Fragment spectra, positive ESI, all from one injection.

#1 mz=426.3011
81.0706;58[C6H9+] 93.0699;73[C7H9+] 95.0859;76[C7H11+] 97.0647;61[C6H9O+] 105.0698;53[C8H9+]
107.0855;80[C8H11+] 109.1011;53[C8H13+] 121.1012;77[C9H13+] 133.1008;44[C10H13+] 134.0962;999[C9H12N+]
135.0997;94 180.1016;997[C10H14NO2+] 181.1050;144 426.3000;402[precursor]
Ion C27H40NO3+, likely [M+H]+ of C27H39NO3; structure open. Eluted at 837 s.
Possible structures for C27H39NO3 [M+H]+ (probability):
- 44% Spongidepsin, C#CCCCC1CC(C)CCC(C)CC(C)C(=O)N(C)C(Cc2ccccc2)C(=O)O1
- 56% something else

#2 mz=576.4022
81.0703;75[C6H9+] 83.0860;48[C6H11+] 95.0857;104[C7H11+] 97.1015;45[C7H13+] 109.1012;70[C8H13+]
119.0854;47[C9H11+] 121.1010;48[C9H13+] 129.0544;147[C6H9O3+] 133.1010;54[C10H13+] 156.0417;75[C3H11NO4P+]
329.3196;46[C24H41+] 421.3666;999[C27H49O3+] 422.3701;272 576.4015;245[precursor]
Ion formula probably C30H59NO7P+. Eluted at 881 s.

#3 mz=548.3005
119.0856;999[C9H11+] 120.0885;107 133.0646;128[C9H9O+] 263.1269;107[C15H19O4+] 397.2005;62[C24H29O5+]
515.2426;42 531.2733;239[C33H39O6+] 532.2757;62 546.3933;162
Ion C33H42NO6+, likely [M+NH4]+ of C33H38O6; structure open. A better scan would help confirm this. Eluted at 886 s.

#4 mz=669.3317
83.0497;194[C5H7O+] 181.0256;604[C5H10O5P+] 189.0308;142[C7H10O4P+] 227.0464;109[C10H12O4P+] 241.0621;43[C11H14O4P+]
245.0935;123[C11H18O4P+] 283.1090;155[C14H20O4P+] 313.1195;355[C15H22O5P+] 314.1227;62 369.1822;558[C19H30O5P+]
370.1853;109 557.2062;103[C26H39O9P2+] 613.2703;77[C30H47O9P2+] 669.3317;999[precursor]
Ion formula probably C34H55O9P2+. Eluted at 888 s.

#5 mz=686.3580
83.0495;91[C5H7O+] 140.0378;56 181.0255;267[C5H10O5P+] 189.0302;60[C7H10O4P+] 245.0936;76[C11H18O4P+]
283.1089;116[C14H20O4P+] 313.1196;230[C15H22O5P+] 369.1822;540[C19H30O5P+] 370.1858;100 557.2063;142[C26H39O9P2+]
613.2690;154[C30H47O9P2+] 669.3310;999[C34H55O9P2+] 670.3347;332 671.3384;76
Ion C34H58NO9P2+, likely [M+NH4]+ of C34H54O9P2; structure open. Eluted at 890 s.

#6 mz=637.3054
83.0497;33[C5H7O+] 147.1166;148[C11H15+] 163.0151;28[C5H8O4P+] 239.0466;73[C11H12O4P+] 337.0233;506[C11H15O8P2+]
338.0268;58 393.0861;416[C15H23O8P2+] 394.0896;69 469.1178;80[C21H27O8P2+] 525.1804;217[C25H35O8P2+]
526.1840;61 581.2430;320[C29H43O8P2+] 582.2463;100 637.3053;999[precursor]
Ion formula probably C33H51O8P2+. Eluted at 898 s.
Possible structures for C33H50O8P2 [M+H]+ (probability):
- 47% CC(C)(C)c1ccc(OP2(=O)OCC3(CO2)COP(=O)(Oc2ccc(C(C)(C)C)cc2C(C)(C)C)OC3)c(C(C)(C)C)c1
- 53% something else

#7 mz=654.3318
147.1171;58[C11H15+] 337.0229;206[C11H15O8P2+] 393.0851;276[C15H23O8P2+] 394.0909;54 469.1181;70[C21H27O8P2+]
525.1805;268[C25H35O8P2+] 526.1832;60 581.2430;466[C29H43O8P2+] 582.2467;126 583.2491;41
637.3054;999[C33H51O8P2+] 638.3081;332 639.3133;64
Ion formula probably C33H54NO8P2+. The call may need more than this one scan. Eluted at 901 s.
Possible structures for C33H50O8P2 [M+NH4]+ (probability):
- 34% CC(C)(C)c1ccc(OP2(=O)OCC3(CO2)COP(=O)(Oc2ccc(C(C)(C)C)cc2C(C)(C)C)OC3)c(C(C)(C)C)c1
- 66% something else

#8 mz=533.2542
471.2544;30[C32H31N4+] 486.2045;24 487.2490;34[C32H31N4O+] 500.2209;107[C32H28N4O2+•] 501.2258;48
505.2597;58[C32H33N4O2+] 515.2444;559[C33H31N4O2+] 516.2474;211 517.2505;40 518.2326;25
533.2548;999[precursor]
Ion formula probably C33H33N4O3+. Eluted at 907 s.

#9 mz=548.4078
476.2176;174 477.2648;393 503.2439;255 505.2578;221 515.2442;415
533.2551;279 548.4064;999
Ion formula probably C29H59NO6P+. A better scan would help confirm this. Much of the strong signal is not assigned to this ion. Eluted at 913 s.

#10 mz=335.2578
95.0857;646[C7H11+] 96.0895;52 107.0856;43[C8H11+] 109.1012;97[C8H13+] 123.1168;57[C9H15+]
131.0853;42[C10H11+] 145.1007;50[C11H13+] 191.1061;61[C12H15O2+] 207.2099;76[C15H27+] 303.2311;999[C20H31O2+]
304.2349;204 335.2577;206[precursor]
Ion C21H35O3+, likely [M+H]+ of C21H34O3; structure open. Eluted at 919 s.
Possible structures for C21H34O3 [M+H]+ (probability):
- 12% COC12CCC3(C)C(CCC3C(C)CCCC(C)C)C1=CC(=O)O2 (in silico)
- 88% something else

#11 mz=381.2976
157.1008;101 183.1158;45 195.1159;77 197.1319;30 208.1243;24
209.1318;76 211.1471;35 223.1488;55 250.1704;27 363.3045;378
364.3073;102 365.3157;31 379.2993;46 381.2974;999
Composition C21H42NaO4+; not identified further. This ion alone may not settle the call. Eluted at 936 s.

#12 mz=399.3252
81.0705;58[C6H9+] 95.0858;107[C7H11+] 109.1006;82[C8H13+] 145.1008;63[C11H13+] 173.0956;146[C12H13O+]
183.1161;56[C14H15+] 191.1066;128[C12H15O2+] 197.1311;75[C15H17+] 351.3040;92[C26H39+] 379.2989;155
380.3022;73 381.3147;84[C27H41O+] 397.3099;349 399.3249;999[precursor]
Composition C27H43O2+; not identified further. Class: Steroids and steroid derivatives. Eluted at 939 s.

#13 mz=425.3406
81.0700;90[C6H9+] 95.0856;94[C7H11+] 107.0853;91[C8H11+] 109.1011;124[C8H13+] 119.0849;59[C9H11+]
121.1007;69[C9H13+] 135.1161;61[C10H15+] 145.1003;63[C11H13+] 173.0953;149[C12H13O+] 191.1056;136[C12H15O2+]
405.3153;125 406.3177;62 423.3259;290 425.3405;999[precursor]
Ion C29H45O2+, likely [M+H]+ of C29H44O2; structure open. Class: Steroids and steroid derivatives. Eluted at 950 s.

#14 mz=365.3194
81.0701;23[C6H9+] 95.0857;110[C7H11+] 109.1009;39[C8H13+] 123.1164;23[C9H15+] 142.0771;47
157.1004;519[C12H13+] 158.1042;63 159.1160;199[C12H15+] 160.1194;28 183.1159;22[C14H15+]
197.1316;24[C15H17+] 363.3036;55 365.3192;999[precursor]
Ion formula probably C27H41+. Eluted at 963 s.

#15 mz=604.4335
81.0704;71[C6H9+] 95.0858;105[C7H11+] 97.1014;53[C7H13+] 109.1006;90[C8H13+] 119.0855;44[C9H11+]
121.1014;56[C9H13+] 129.0546;124[C6H9O3+] 133.1005;71[C10H13+] 156.0419;85[C3H11NO4P+] 357.3522;51[C26H45+]
449.3984;999[C29H53O3+] 450.4022;324 451.4040;53 604.4348;347[precursor]
Ion formula probably C32H63NO7P+. Class: Glycerophospholipids. Eluted at 968 s.

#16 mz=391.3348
81.0700;49[C6H9+] 95.0856;49[C7H11+] 107.0854;37[C8H11+] 109.1010;41[C8H13+] 123.1163;33[C9H15+]
142.0771;45 155.0849;38[C12H11+] 157.1005;568[C12H13+] 158.1041;70 159.1160;158[C12H15+]
183.1159;33[C14H15+] 197.1317;36[C15H17+] 389.3201;54 391.3354;999[precursor]
Ion formula probably C29H43+. This ion alone may not settle the call. Eluted at 974 s.

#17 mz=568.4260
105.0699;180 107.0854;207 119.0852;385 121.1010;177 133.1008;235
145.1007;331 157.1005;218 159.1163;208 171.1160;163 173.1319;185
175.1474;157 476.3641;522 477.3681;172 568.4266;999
By mass alone: 173.1319 C13H17+, 171.1160 C13H15+, 159.1163 C12H15+, 157.1005 C12H13+, 145.1007 C11H13+, 133.1008 C10H13+, 121.1010 C9H13+, 119.0852 C9H11+, 107.0854 C8H11+, 105.0699 C8H9+. Candidate ion formulas, none certain: C38H54N3O+, score 0.10. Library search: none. Eluted at 1001 s.

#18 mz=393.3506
81.0705;96[C6H9+] 95.0854;139[C7H11+] 109.1011;51[C8H13+] 145.1008;54[C11H13+] 149.0228;45
157.1007;439[C12H13+] 158.1039;80 159.1160;178[C12H15+] 171.1162;45[C13H15+] 183.1157;65[C14H15+]
197.1314;51[C15H17+] 211.1478;51[C16H19+] 391.3346;155 393.3511;999[precursor]
Ion formula probably C29H45+. This ion alone may not settle the call. Eluted at 1025 s.

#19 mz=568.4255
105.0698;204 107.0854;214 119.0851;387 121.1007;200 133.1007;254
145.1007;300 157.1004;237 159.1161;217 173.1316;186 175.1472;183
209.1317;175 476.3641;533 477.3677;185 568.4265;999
By mass alone: 173.1316 C13H17+, 159.1161 C12H15+, 157.1004 C12H13+, 145.1007 C11H13+, 133.1007 C10H13+, 121.1007 C9H13+, 119.0851 C9H11+, 107.0854 C8H11+, 105.0698 C8H9+. Candidate ion formulas, none certain: C38H54N3O+, score 0.10. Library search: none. Eluted at 1038 s.

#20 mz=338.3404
69.0703;64[C5H9+] 81.0700;46[C6H9+] 83.0858;96[C6H11+] 95.0855;76[C7H11+] 97.0648;46[C6H9O+]
97.1011;92[C7H13+] 100.0756;43[C5H10NO+] 107.0854;42[C8H11+] 111.1168;43[C8H15+] 114.0910;55[C6H12NO+]
303.3042;74[C22H39+] 321.3143;195[C22H41O+] 322.3177;43 338.3409;999[precursor]
Ion C22H44NO+, likely [M+H]+ of C22H43NO; structure open. Class: Fatty Acyls. Eluted at 1043 s.

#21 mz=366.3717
81.0701;59[C6H9+] 88.0761;35[C4H10NO+] 95.0851;32[C7H11+] 102.0913;43[C5H12NO+] 143.0855;30
157.1008;129 158.1039;29 183.1168;51 197.1328;29 211.1469;45
284.2939;656[C18H38NO+] 285.2969;133 364.3073;61 366.3723;999[precursor]
Ion formula probably C24H48NO+. Eluted at 1057 s.

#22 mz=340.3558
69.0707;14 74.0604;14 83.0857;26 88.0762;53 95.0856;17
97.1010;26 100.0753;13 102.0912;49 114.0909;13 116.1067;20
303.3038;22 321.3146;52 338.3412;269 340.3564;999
Ion C22H46NO+, likely [M+H]+ of C22H45NO; structure open. Eluted at 1076 s.

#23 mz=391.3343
81.0700;176[C6H9+] 95.0854;70[C7H11+] 109.1008;79[C8H13+] 143.0846;50[C11H11+] 145.1005;48[C11H13+]
155.0847;55[C12H11+] 157.1004;162[C12H13+] 183.1160;90[C14H15+] 197.1312;87[C15H17+] 211.1471;78[C16H19+]
225.1629;72[C17H21+] 253.1939;53[C19H25+] 293.2254;135[C22H29+] 391.3350;999[precursor]
Ion formula probably C29H43+. Class: Steroids and steroid derivatives. Eluted at 1081 s.

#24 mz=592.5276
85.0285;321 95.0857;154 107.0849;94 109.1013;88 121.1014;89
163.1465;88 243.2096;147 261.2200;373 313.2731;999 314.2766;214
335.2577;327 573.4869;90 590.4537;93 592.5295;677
Candidate ion formulas, none certain: C37H70NO4+, score 0.64. If C37H70NO4+: assigned ions: 335.2577 C21H35O3+, 313.2731 C19H37O3+, 261.2200 C18H29O+, 243.2096 C18H27+, 121.1014 C9H13+, 109.1013 C8H13+, 107.0849 C8H11+, 95.0857 C7H11+, 85.0285 C4H5O2+. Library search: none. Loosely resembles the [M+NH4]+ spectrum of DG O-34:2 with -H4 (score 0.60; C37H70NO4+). Eluted at 1094 s.

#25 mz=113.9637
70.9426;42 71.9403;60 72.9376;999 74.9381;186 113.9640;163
Reads as inorganic or metal-containing ion. Eluted at 1332 s.

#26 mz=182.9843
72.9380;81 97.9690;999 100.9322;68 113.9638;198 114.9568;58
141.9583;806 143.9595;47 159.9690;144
Reads as inorganic or metal-containing ion. Eluted at 1343 s.

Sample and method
Organism or sample type: Lamellodysidea (sponge)
Study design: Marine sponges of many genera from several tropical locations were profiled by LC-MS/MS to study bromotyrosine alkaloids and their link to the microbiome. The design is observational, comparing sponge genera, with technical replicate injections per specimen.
This injection: setting: Solomon Islands; method: C18 reversed phase, positive ESI, Bruker ImpactII Qq-TOF; extract: dichloromethane-methanol (1:1); material: frozen sponge tissue
Dataset: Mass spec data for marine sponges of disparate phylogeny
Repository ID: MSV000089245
